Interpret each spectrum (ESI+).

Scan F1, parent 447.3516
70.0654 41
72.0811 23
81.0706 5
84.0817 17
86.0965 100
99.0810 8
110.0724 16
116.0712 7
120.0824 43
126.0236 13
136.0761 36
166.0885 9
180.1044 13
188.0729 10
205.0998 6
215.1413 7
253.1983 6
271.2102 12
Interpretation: Low-mass fragments fit 136.0761 C8H10NO+, 116.0712 C5H10NO2+, 99.0810 C6H11O+, 86.0965 C5H12N+, 84.0817 C5H10N+, 81.0706 C6H9+, 72.0811 C4H10N+, 70.0654 C4H8N+. Often a marker: 136.0761 (tyrosine immonium), 86.0965 (leucine or isoleucine immonium), 84.0817 (lysine or pipecolate immonium); isomers are possible. Formula: undetermined. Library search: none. RT 2.7 min.

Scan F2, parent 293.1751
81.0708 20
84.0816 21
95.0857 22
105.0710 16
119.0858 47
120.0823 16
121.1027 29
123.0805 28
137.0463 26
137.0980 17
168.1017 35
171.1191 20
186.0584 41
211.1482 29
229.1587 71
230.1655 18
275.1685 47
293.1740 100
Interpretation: Mass differences fit CH2O2 + H2O to 229.1587. Low-mass fragments fit 119.0858 C9H11+, 105.0710 C8H9+, 95.0857 C7H11+, 84.0816 C5H10N+, 81.0708 C6H9+. Often a marker: 84.0816 (lysine or pipecolate immonium); isomers are possible. Formula: undetermined. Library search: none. RT 2.7 min.

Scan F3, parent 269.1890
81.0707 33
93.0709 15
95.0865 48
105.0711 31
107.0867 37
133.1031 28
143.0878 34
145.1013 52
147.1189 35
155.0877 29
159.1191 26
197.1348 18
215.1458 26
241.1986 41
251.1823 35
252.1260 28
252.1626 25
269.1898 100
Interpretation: Mass differences fit NH3 to 252.1626. Low-mass fragments fit 145.1013 C11H13+, 95.0865 C7H11+, 93.0709 C7H9+, 81.0707 C6H9+. Formula: undetermined. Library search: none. RT 2.7 min.

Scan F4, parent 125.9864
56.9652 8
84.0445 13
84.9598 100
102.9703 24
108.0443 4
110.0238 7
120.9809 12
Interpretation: Probably not a sample metabolite as such: calcium adduct ion, CaC3H4NO2+. (p = 0.65). RT 2.6 min.

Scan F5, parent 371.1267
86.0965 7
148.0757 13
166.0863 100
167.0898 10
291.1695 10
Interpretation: Mass differences fit SO3 to 291.1695. Low-mass fragments fit 86.0965 C5H12N+. Tentative formulas, best first: C16H23N2O6S+ (93% of fragment height). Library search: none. RT 2.6 min.

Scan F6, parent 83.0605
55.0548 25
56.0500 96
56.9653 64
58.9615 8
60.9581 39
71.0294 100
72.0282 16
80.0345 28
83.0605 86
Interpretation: The ion is C4H7N2+. A better scan would help confirm this. Much of the strong signal is not assigned to this ion. RT 2.7 min.

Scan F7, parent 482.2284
70.0654 73 C4H8N+
72.0811 38 C4H10N+
84.0815 19 C5H10N+
86.0964 100 C5H12N+
110.0721 18 C5H8N3+
120.0809 72 C8H10N+
126.0234 25
129.1040 19
136.0758 56 C8H10NO+
166.0884 23
205.1004 42
207.1135 37
233.0921 42
251.1067 31
313.1589 18
358.1590 53 C19H24N3O2S+
359.1614 18
482.2271 53 C21H37N3NaO6S+ precursor
Interpretation: Tentative composition C21H37N3NaO6S+. This ion alone may not settle the call. (p = 0.56). RT 2.7 min.

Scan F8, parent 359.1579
70.0654 9 C4H8N+
72.0810 10 C4H10N+
81.0707 6 C6H9+
86.0965 100 C5H12N+
87.1006 10
116.0719 5
120.0822 5
126.0220 13
137.0601 8 C8H9O2+
148.0536 5
187.1507 6
193.0133 7 C9H5O5+
199.1809 36
200.1843 13
204.0632 38 C9H11NNaO3+
206.0456 6 C10H8NO4+
227.1753 15
359.1573 83 C17H24N2NaO5+ precursor
Interpretation: Likely formula C17H24N2O5 ([M+Na]+, ion C17H24N2NaO5+). (p = 0.75). RT 2.7 min.

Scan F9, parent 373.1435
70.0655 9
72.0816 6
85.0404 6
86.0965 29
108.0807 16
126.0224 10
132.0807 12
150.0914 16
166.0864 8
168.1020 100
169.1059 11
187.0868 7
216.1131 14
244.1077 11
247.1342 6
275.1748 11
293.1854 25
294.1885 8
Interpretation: Mass differences fit SO3 to 293.1854. Low-mass fragments fit 132.0807 C9H10N+, 108.0807 C7H10N+, 86.0965 C5H12N+, 85.0404 C3H5N2O+, 72.0816 C4H10N+, 70.0655 C4H8N+. Often a marker: 86.0965 (leucine or isoleucine immonium); isomers are possible. Formula: undetermined. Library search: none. RT 2.7 min.

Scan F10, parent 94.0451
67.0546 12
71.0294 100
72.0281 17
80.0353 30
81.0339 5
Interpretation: Formula: undetermined. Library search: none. RT 2.7 min.

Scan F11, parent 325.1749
126.0914 6 C7H12NO+
136.0759 11 C8H10NO+
164.0706 100 C9H10NO2+
165.0742 11
182.0814 67 C9H12NO3+
183.0848 8
Interpretation: Tentative composition C16H25N2O5+. The call may need more than this one scan. (p = 0.57). RT 2.6 min.

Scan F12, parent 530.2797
70.0654 56 C4H8N+
72.0810 50 C4H10N+
86.0965 100 C5H12N+
95.0855 28 C7H11+
120.0808 26 C8H10N+
126.0221 92 C2H8NO3S+
211.1482 25 C16H19+
243.1372 24 C16H19O2+
305.2254 50 C23H29+
323.2362 79 C23H31O+
333.2215 48 C24H29O+
341.2496 31
351.2314 93 C24H31O2+
352.2344 30
369.2425 58 C24H33O3+
494.2556 51 C26H40NO6S+
512.2665 72 C26H42NO7S+
513.2828 25
Interpretation: Likely formula C26H43NO8S ([M+H]+, ion C26H44NO8S+). Likely class: Steroids and steroid derivatives. A better scan would help confirm this. (p = 0.85). RT 2.7 min.
Candidates for C26H43NO8S [M+H]+, with the chance of each: 0.13 CC(C=CC(=O)NCCS(=O)(=O)O)C1CCC2C3C(O)C(O)C4CC(O)CCC4(C)C3CC(O)C12C | 0.04 CC(CCC(=O)NCCS(=O)(=O)O)C1CCC2C3C(O)CC4CC(O)CCC4(C)C3C(O)C(=O)C12C (in silico) | 0.83 something else

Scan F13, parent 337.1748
124.0759 11 C7H10NO+
136.0759 7 C8H10NO+
164.0705 100 C9H10NO2+
165.0741 13
182.0814 91 C9H12NO3+
183.0848 10
Interpretation: Likely formula C17H24N2O5 ([M+H]+, ion C17H25N2O5+). A better scan would help confirm this. (p = 0.76). RT 2.7 min.

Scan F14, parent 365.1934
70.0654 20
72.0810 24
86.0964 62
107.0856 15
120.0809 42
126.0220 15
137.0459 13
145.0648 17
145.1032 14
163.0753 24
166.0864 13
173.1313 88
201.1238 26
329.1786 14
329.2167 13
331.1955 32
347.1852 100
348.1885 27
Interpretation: Mass differences fit HCl to 329.2167. Low-mass fragments fit 120.0809 C8H10N+, 107.0856 C8H11+, 86.0964 C5H12N+, 72.0810 C4H10N+, 70.0654 C4H8N+. Often a marker: 120.0809 (phenylalanine immonium), 86.0964 (leucine or isoleucine immonium), 70.0654 (proline immonium); isomers are possible. Formula: undetermined. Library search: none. RT 2.6 min.

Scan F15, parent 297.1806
70.0659 9 C4H8N+
81.0708 7 C6H9+
84.0817 6 C5H10N+
86.0964 10 C5H12N+
107.0867 9
121.0412 25
131.0877 8
133.1025 5
157.1031 9
188.1071 15 C12H14NO+
195.1193 6
201.1180 10
216.1382 100 C14H18NO+
217.1474 27 C14H19NO+•
251.1792 16
253.1626 7
279.1698 20 C15H23N2O3+
297.1839 24 C15H25N2O4+ precursor
Interpretation: The ion is C15H25N2O4+. A better scan would help confirm this. (p = 0.94). RT 2.6 min.

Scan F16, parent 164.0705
91.0541 4 C7H7+
116.9663 4
120.0809 17 C8H10N+
124.0872 5
136.0759 100 C8H10NO+
137.0795 10
139.9822 7
142.9669 7
164.0704 28 C9H10NO2+ precursor
Interpretation: [M+H-H2O]+ of C9H11NO3; a weak lead is Tyrosine, NC(Cc1ccc(O)cc1)C(=O)O or something close to it. (p = 0.57). RT 2.7 min.
Candidates for C9H11NO3 [M+H-H2O]+, with the chance of each: 0.07 Tyrosine, NC(Cc1ccc(O)cc1)C(=O)O | 0.03 3-Hydroxyphenylalanine, NC(Cc1cccc(O)c1)C(=O)O | 0.90 something else

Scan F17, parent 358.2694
70.0654 4 C4H8N+
72.0810 5 C4H10N+
86.0964 100 C5H12N+
87.0996 6
116.0707 6 C5H10NO2+
126.0220 5
137.0599 42 C8H9O2+
138.0633 4
193.0136 4
199.1808 36 C11H23N2O+
200.1844 6
227.1754 15 C12H23N2O2+
245.1856 7 C12H25N2O3+
269.1892 4
Interpretation: [M+H]+ of C18H35N3O4; a weak lead is Leu-Leu-Ile, CCC(C)C(NC(=O)C(CC(C)C)NC(=O)C(N)CC(C)C)C(=O)O or something close to it. (p = 0.51). RT 2.7 min.
Candidates for C18H35N3O4 [M+H]+, with the chance of each: 0.12 Leu-leu-leu, CC(C)CC(N)C(=O)NC(CC(C)C)C(=O)NC(CC(C)C)C(=O)O | 0.05 Leu-Leu-Ile, CCC(C)C(NC(=O)C(CC(C)C)NC(=O)C(N)CC(C)C)C(=O)O | 0.04 Ile-Ile-Ile, CCC(C)C(N)C(=O)NC(C(=O)NC(C(=O)O)C(C)CC)C(C)CC | 0.04 Leu-Ile-Leu, CCC(C)C(NC(=O)C(N)CC(C)C)C(=O)NC(CC(C)C)C(=O)O | 0.03 Ile-Ile-Leu, CCC(C)C(N)C(=O)NC(C(=O)NC(CC(C)C)C(=O)O)C(C)CC | 0.72 something else

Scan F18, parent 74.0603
56.0499 60 C3H6N+
56.9655 3
57.0339 29 C3H5O+
58.0296 5 C2H4NO+
59.5215 13
68.5272 6
71.0294 9
74.0603 100 C3H8NO+ precursor
Interpretation: Likely formula C3H7NO ([M+H]+, ion C3H8NO+). (p = 0.99). RT 2.7 min.
Candidates for C3H7NO [M+H]+, with the chance of each: 0.27 Aminoacetone, CC(=O)CN | 0.04 Propanamide, CCC(N)=O | 0.03 3-Aminopropanal, NCCC=O | 0.66 something else

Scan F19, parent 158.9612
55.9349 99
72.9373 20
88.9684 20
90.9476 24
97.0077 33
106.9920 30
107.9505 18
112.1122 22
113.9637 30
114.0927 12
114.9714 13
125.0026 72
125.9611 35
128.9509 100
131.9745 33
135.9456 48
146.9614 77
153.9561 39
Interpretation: Reads as inorganic or metal-containing ion. (p = 0.80). RT 2.7 min.

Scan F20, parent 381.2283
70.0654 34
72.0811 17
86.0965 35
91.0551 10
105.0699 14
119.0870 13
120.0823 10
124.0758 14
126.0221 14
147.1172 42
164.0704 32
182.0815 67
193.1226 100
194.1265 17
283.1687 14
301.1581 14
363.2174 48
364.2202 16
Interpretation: Mass differences fit H2O to 363.2174. Low-mass fragments fit 147.1172 C11H15+, 105.0699 C8H9+, 91.0551 C7H7+, 86.0965 C5H12N+, 72.0811 C4H10N+, 70.0654 C4H8N+. Often a marker: 86.0965 (leucine or isoleucine immonium), 70.0654 (proline immonium); isomers are possible. Formula: undetermined. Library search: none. RT 2.7 min.

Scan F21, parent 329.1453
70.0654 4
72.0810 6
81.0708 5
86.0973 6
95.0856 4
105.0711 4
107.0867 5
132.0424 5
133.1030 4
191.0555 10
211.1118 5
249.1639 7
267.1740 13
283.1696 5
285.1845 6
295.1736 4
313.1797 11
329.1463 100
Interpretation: Low-mass fragments fit 95.0856 C7H11+, 86.0973 C5H12N+, 81.0708 C6H9+, 72.0810 C4H10N+, 70.0654 C4H8N+. Often a marker: 86.0973 (leucine or isoleucine immonium), 70.0654 (proline immonium); isomers are possible. Formula: undetermined. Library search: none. RT 2.7 min.

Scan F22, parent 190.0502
162.0549 100 C9H8NO2+
163.0583 12
190.0500 82 C10H8NO3+ precursor
Interpretation: [M+H]+ of C10H7NO3; best candidate, uncertain: Kynurenic acid, O=C(O)c1cc(=O)c2ccccc2[nH]1. Likely class: Quinolines and derivatives. (p = 0.55). RT 2.7 min.
Candidates for C10H7NO3 [M+H]+, with the chance of each: 0.55 Kynurenic acid, O=C(O)c1cc(=O)c2ccccc2[nH]1 | 0.05 8-hydroxy-2-quinolinecarboxylic acid, O=C(O)c1ccc2cccc(O)c2n1 | 0.40 something else

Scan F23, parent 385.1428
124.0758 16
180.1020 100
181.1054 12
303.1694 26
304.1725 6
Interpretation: Tentative formulas, best first: C17H25N2O6S+ (89% of fragment height). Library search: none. RT 2.7 min.

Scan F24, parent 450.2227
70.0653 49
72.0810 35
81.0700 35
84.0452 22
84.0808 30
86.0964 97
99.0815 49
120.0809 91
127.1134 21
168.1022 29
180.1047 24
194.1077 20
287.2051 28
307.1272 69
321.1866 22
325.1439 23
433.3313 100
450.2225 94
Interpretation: Low-mass fragments fit 120.0809 C8H10N+, 99.0815 C6H11O+, 86.0964 C5H12N+, 84.0808 C5H10N+, 84.0452 C4H6NO+, 81.0700 C6H9+, 72.0810 C4H10N+, 70.0653 C4H8N+. Often a marker: 120.0809 (phenylalanine immonium), 86.0964 (leucine or isoleucine immonium), 84.0808 (lysine or pipecolate immonium); isomers are possible. Formula: undetermined. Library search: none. RT 2.7 min.

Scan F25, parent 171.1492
55.0550 6 C4H7+
72.0446 58 C3H6NO+
83.0496 4 C5H7O+
83.0856 15 C6H11+
89.0709 88 C3H9N2O+
107.9515 4
111.0443 7
112.0762 4 C6H10NO+
122.0194 15
125.9624 7
126.0928 5
130.9664 11
132.0051 7
148.9772 22
150.0145 29
171.1492 100 C9H19N2O+ precursor
Interpretation: [M+H]+ of C9H18N2O; best candidate, uncertain: 3-Cyclohexyl-1,1-dimethylurea, CN(C)C(=O)NC1CCCCC1. (p = 0.61). RT 2.7 min.
Candidates for C9H18N2O [M+H]+, with the chance of each: 0.61 3-Cyclohexyl-1,1-dimethylurea, CN(C)C(=O)NC1CCCCC1 | 0.39 something else

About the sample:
Organism: Mus musculus
Instrument: Q-Exactive
Study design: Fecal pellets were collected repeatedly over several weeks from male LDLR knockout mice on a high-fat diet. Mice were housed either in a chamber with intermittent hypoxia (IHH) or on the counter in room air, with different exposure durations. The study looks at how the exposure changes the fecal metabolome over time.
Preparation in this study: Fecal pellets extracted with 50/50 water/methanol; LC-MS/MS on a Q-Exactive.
Time: collection 10
Setting: On counter
Material: feces
Genotype: LDLR knockout
Treatment: room air control
Dose: 8 weeks
Extract: 50/50 water/methanol
Latitude and longitude as deposited: 32.84 N, 117.26 W
Cage: 3
Medium: high-fat diet
Study: Mouse Fecal Metabolites
Keywords: Mouse, Fecal, Feces
